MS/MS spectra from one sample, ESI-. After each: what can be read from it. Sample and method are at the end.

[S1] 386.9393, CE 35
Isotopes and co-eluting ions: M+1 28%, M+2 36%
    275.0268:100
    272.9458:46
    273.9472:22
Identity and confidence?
Likely inorganic or metal-containing ion. This scan alone may not settle the call. RT 578 s.

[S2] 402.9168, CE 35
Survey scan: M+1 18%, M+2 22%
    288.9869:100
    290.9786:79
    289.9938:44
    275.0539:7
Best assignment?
Likely inorganic or metal-containing ion. This scan alone may not settle the call. RT 578 s.

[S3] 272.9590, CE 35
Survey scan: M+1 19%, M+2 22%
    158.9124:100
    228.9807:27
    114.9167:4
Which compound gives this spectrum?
Likely copper adduct ion: CuC11H7O3Na-. RT 580 s.

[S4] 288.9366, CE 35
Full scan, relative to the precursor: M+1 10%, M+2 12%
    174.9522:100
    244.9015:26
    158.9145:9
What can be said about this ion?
Likely inorganic or metal-containing ion. RT 580 s.

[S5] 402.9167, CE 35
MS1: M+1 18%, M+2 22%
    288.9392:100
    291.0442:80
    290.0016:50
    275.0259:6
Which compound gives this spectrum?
Likely inorganic or metal-containing ion. This scan alone may not settle the call. RT 580 s.

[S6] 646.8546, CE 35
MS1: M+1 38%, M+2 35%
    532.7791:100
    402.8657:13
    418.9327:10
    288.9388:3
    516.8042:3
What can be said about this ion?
Likely inorganic or metal-containing ion. RT 581 s.

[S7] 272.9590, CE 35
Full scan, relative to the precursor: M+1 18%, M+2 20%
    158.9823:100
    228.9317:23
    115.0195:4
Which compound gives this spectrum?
Likely inorganic or metal-containing ion. RT 581 s.

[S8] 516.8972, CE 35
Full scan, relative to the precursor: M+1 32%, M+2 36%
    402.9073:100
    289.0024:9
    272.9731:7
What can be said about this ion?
Likely inorganic or metal-containing ion. This scan alone may not settle the call. RT 582 s.

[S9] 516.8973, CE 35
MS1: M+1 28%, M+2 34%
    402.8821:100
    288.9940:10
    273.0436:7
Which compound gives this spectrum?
Likely inorganic or metal-containing ion. This scan alone may not settle the call. RT 585 s.

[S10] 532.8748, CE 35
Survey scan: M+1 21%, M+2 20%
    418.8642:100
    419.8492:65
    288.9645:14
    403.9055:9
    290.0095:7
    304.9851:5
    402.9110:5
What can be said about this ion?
Likely inorganic or metal-containing ion. RT 585 s.

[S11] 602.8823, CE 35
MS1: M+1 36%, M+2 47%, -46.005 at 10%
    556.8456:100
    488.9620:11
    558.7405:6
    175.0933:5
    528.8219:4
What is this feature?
Likely inorganic or metal-containing ion. RT 586 s.

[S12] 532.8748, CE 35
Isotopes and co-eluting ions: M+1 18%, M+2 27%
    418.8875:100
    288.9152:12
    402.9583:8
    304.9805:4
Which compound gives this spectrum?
Likely inorganic or metal-containing ion. RT 587 s.

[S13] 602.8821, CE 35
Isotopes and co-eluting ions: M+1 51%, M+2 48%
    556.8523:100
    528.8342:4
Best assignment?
Likely inorganic or metal-containing ion. RT 587 s.

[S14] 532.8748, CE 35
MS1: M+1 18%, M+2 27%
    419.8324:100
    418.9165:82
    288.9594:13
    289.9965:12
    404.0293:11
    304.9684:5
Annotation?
Likely inorganic or metal-containing ion. RT 588 s.

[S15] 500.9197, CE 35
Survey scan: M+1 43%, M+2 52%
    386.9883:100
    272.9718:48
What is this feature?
Likely inorganic or metal-containing ion. This scan alone may not settle the call. RT 589 s.

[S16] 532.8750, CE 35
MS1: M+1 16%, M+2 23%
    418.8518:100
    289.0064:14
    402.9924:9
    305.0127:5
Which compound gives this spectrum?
Likely inorganic or metal-containing ion. This scan alone may not settle the call. RT 589 s.

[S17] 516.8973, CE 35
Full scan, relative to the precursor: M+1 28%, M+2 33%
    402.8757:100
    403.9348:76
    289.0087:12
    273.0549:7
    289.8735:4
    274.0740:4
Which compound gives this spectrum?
Likely inorganic or metal-containing ion. RT 589 s.

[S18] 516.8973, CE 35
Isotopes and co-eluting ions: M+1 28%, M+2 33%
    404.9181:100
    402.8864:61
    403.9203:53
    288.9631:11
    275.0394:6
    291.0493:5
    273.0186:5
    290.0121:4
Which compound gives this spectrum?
Likely inorganic or metal-containing ion. RT 590 s.

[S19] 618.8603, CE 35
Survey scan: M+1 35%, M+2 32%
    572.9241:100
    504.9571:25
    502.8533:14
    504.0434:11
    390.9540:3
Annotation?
Likely inorganic or metal-containing ion. RT 590 s.

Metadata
Listed for the study as a whole: Petroselinum crispum, blank sample
Instrument: LTQ-FT (Thermo Fisher Scientific)
Sample metadata: organism: Petroselinum crispum; tissue: shoot; cultivar: Paramount
Project: LC-MS analysis of parsley
Repository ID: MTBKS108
